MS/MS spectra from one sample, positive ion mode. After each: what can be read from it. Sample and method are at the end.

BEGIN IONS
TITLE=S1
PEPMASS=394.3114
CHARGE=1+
394.3087 999 precursor
380.2912 93
379.2872 569
351.2792 36
207.1958 28
206.1889 35 C14H24N+
150.1263 38 C10H16N+
147.0779 28
126.1262 30 C8H16N+
98.0951 352 C6H12N+
93.0708 31 C7H9+
END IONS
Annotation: Best ion formula, uncertain: C27H40NO+. Retention time: 115 s.
Structure candidates for C27H39NO [M+H]+, most likely first: CC1CCC2C(C)C3C(CC4C5CCC6=CC(=O)C=CC6(C)C5CCC43C)N2C1 (in silico): 16%; not listed: 84%

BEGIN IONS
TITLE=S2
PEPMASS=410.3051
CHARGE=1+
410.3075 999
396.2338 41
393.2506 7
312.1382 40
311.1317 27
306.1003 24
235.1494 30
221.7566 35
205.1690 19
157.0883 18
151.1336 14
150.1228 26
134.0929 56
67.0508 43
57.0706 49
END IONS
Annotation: Best ion formula, uncertain: C27H40NO2+. A better scan would help confirm this. Retention time: 115 s.

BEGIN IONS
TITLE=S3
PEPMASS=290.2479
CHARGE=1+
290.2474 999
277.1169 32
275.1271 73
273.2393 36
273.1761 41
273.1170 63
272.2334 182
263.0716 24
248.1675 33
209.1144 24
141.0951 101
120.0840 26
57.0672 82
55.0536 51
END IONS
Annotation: Best ion formula, uncertain: C19H32NO+. Retention time: 115 s.

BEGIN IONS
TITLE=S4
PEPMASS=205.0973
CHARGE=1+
205.1004 47
189.0717 182
188.0699 999 C11H10NO2+ loss of NH3
159.0894 42
146.0605 387 C9H8NO+ loss of C2H5NO
144.0795 117 C10H10N+ loss of CH3NO2
121.0996 42 C9H13+ loss of C2N2O2
END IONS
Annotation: [M+H]+ of C11H12N2O2, probably Tryptophan, NC(Cc1c[nH]c2ccccc12)C(=O)O. Class: Indoles and derivatives. Retention time: 122 s.
Structure candidates for C11H12N2O2 [M+H]+, most likely first: Tryptophan, NC(Cc1c[nH]c2ccccc12)C(=O)O: 83%; not listed: 17%

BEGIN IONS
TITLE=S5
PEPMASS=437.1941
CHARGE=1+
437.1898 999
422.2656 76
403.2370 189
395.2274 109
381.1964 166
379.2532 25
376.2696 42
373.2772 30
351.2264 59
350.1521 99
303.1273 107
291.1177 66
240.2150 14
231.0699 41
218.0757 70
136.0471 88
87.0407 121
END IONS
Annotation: Best ion formula, uncertain: C24H30NaO6+. Another ion of the same compound would help confirm this. Retention time: 125 s.

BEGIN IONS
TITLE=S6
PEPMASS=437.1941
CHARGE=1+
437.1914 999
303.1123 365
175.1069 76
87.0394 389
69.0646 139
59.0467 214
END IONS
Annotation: Best ion formula, uncertain: C24H30NaO6+. Another ion of the same compound would help confirm this. Retention time: 129 s.

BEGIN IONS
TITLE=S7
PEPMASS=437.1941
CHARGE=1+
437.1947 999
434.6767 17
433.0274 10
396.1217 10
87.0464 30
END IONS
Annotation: Best ion formula, uncertain: C24H30NaO6+. Another ion of the same compound would help confirm this. Retention time: 130 s.

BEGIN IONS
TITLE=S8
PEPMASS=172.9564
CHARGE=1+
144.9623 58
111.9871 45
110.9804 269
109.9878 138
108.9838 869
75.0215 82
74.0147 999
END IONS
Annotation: Best ion formula, uncertain: C7H3Cl2O+. Retention time: 131 s.
Structure candidates for C7H4Cl2O2 [M+H-H2O]+, most likely first: 2,6-dichlorobenzoic acid, O=C(O)c1c(Cl)cccc1Cl: 45%; not listed: 55%

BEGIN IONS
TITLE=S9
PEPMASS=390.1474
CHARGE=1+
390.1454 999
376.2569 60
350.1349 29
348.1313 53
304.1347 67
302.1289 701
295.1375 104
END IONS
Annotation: Ranked ion formulas (unconfirmed): C20H25NO5P+ 0.16. Retention time: 132 s.

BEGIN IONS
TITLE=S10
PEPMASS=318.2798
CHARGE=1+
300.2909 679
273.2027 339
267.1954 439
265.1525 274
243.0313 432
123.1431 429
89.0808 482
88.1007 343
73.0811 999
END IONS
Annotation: The ion is C21H36NO+. A better scan would help confirm this. Retention time: 133 s.

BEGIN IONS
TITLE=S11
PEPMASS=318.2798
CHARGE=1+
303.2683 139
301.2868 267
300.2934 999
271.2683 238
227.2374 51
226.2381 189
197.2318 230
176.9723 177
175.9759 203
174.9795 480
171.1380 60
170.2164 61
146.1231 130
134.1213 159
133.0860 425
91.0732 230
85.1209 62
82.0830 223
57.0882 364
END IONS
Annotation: The ion is C21H36NO+. A better scan would help confirm this. Retention time: 133 s.

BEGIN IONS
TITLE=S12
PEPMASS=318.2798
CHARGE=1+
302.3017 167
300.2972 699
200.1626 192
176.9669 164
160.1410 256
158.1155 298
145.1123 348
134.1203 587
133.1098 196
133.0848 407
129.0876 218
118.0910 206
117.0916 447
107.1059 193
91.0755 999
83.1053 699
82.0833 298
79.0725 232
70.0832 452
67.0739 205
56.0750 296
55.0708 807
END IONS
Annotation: Best ion formula, uncertain: C21H36NO+. A better scan would help confirm this. Some main peaks are unassigned, so the spectrum may be mixed. Retention time: 133 s.

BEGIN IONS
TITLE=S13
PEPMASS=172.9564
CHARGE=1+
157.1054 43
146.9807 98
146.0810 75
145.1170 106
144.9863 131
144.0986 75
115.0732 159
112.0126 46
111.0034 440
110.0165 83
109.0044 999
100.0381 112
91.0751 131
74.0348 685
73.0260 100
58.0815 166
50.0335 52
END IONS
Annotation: Likely inorganic or metal-containing ion. A better scan would help confirm this. Retention time: 133 s.

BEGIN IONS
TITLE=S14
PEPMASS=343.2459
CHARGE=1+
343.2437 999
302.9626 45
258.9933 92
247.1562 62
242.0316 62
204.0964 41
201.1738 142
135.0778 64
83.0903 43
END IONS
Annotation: The ion is C17H36NaO5+. Another ion of the same compound would help confirm this. Retention time: 137 s.

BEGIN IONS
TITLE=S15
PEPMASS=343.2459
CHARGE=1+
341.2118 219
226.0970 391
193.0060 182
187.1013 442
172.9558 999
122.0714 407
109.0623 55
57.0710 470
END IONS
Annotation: Best ion formula, uncertain: C17H36NaO5+. Another ion of the same compound would help confirm this. Some main peaks are unassigned, so the spectrum may be mixed. Retention time: 137 s.

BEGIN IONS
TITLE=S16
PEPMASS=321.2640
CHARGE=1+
306.2400 73
304.3056 74
303.1490 44
289.2115 155
278.1316 60
259.9597 73
177.1130 98
167.0611 201
151.1106 202 C10H15O+
151.0973 110 C6H15O4+
133.0788 125
123.0552 188
89.0608 999
83.0454 162
71.0840 187 C5H11+
END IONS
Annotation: Ion C17H37O5+, likely [M+H]+ of C17H36O5; structure open. A better scan would help confirm this. Retention time: 138 s.
Structure candidates for C17H36O5 [M+H]+, most likely first: 2-[2-[2-(2-nonoxyethoxy)ethoxy]ethoxy]ethanol, CCCCCCCCCOCCOCCOCCOCCO: 31%; 2-[2-[2-[2-(3-methyloctoxy)ethoxy]ethoxy]ethoxy]ethanol, CCCCCC(C)CCOCCOCCOCCOCCO: 3%; 2-[2-[2-(2-nonan-2-yloxyethoxy)ethoxy]ethoxy]ethanol, CCCCCCCC(C)OCCOCCOCCOCCO: 3%; 2-[2-[2-[2-(6-methyloctoxy)ethoxy]ethoxy]ethoxy]ethanol, CCC(C)CCCCCOCCOCCOCCOCCO: 3%; not listed: 60%

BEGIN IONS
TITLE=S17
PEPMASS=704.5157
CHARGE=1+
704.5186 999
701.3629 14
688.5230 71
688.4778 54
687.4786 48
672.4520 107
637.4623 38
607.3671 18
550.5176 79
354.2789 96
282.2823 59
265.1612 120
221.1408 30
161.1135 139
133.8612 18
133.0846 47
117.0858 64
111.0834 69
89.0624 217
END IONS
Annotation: The ion is C38H75NO8P+. A better scan would help confirm this. Retention time: 139 s.

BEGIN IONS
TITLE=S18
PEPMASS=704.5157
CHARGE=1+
660.3300 72
405.1417 81
343.1473 88
296.1016 61
240.1242 92 C12H18NO4+
233.0310 70
225.0959 84 C8H17O7+
197.1136 73
190.1089 57
185.1920 65
133.0819 313
124.1091 63
117.0868 64
98.0670 156
90.0671 83
89.0589 999 C4H9O2+
87.0412 149
86.0935 77
85.1008 167 C6H13+
72.0898 184
71.0851 135 C5H11+
57.0710 166 C4H9+
END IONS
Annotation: Best ion formula, uncertain: C34H74NO13+. Retention time: 139 s.

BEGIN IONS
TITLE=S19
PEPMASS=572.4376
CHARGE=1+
567.0933 57
133.0854 245 C6H13O3+
130.0678 46
117.0878 51
99.1130 50
90.0645 94
89.0585 999 C4H9O2+
87.0406 92
85.1012 581 C6H13+
71.0846 193 C5H11+
57.0690 694 C4H9+
END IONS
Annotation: [M+NH4]+ of C28H58O10; a weak lead is CCCCCCCCCCOCCOCCOCCOCCOCCOCCOCCOCCOCCO or something close to it. Retention time: 141 s.
Structure candidates for C28H58O10 [M+NH4]+, most likely first: CCCCCCCCCCOCCOCCOCCOCCOCCOCCOCCOCCOCCO: 51%; CC(C)CCCCCCCOCCOCCOCCOCCOCCOCCOCCOCCOCCO: 4%; not listed: 45%

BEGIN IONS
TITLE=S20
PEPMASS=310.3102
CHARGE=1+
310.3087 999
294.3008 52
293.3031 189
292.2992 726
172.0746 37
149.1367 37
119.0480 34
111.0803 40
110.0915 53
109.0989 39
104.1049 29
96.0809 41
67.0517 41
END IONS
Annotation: Mass differences fit H2O to 292.2992. Ranked ion formulas (unconfirmed): C20H40NO+ 0.84. Top candidate: [M+H]+ of C20H39NO. If C20H40NO+: fragment formulas: 292.2992 C20H38N+, 111.0803 C7H11O+, 96.0809 C6H10N+. Retention time: 141 s.

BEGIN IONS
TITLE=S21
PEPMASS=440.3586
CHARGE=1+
390.8736 41
134.0862 79
90.0609 117
89.0593 999 C4H9O2+
85.1006 567 C6H13+
73.0641 41 C4H9O+
72.0921 71
71.0846 702 C5H11+
69.0688 42 C5H9+
57.0704 553 C4H9+
END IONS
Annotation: [M+NH4]+ of C22H46O7; a weak lead is CCCCCCCCCCOCCOCCOCCOCCOCCOCCO or something close to it. Class: Organooxygen compounds. Retention time: 142 s.
Structure candidates for C22H46O7 [M+NH4]+, most likely first: CCCCCCCCCCOCCOCCOCCOCCOCCOCCO: 52%; CC(C)CCCCCCCOCCOCCOCCOCCOCCOCCO: 5%; not listed: 43%

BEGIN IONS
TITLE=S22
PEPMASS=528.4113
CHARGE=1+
412.2744 67
179.0653 370
145.1000 164 C11H13+
135.1151 92 C10H15+
133.0822 312
129.0725 80
89.0590 999 C4H9O2+
85.1060 107
83.0849 373 C6H11+
73.0648 395 C4H9O+
71.0846 482 C5H11+
59.0494 49 C3H7O+
57.0704 684 C4H9+
END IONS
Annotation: [M+NH4]+ of C26H54O9; a weak lead is CCCCCCCCCCOCCOCCOCCOCCOCCOCCOCCOCCO or something close to it. Retention time: 142 s.
Structure candidates for C26H54O9 [M+NH4]+, most likely first: CCCCCCCCCCOCCOCCOCCOCCOCCOCCOCCOCCO: 66%; not listed: 34%

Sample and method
Organism: Antarctic bacteria
Acquired on: Agilent QTOF
Title: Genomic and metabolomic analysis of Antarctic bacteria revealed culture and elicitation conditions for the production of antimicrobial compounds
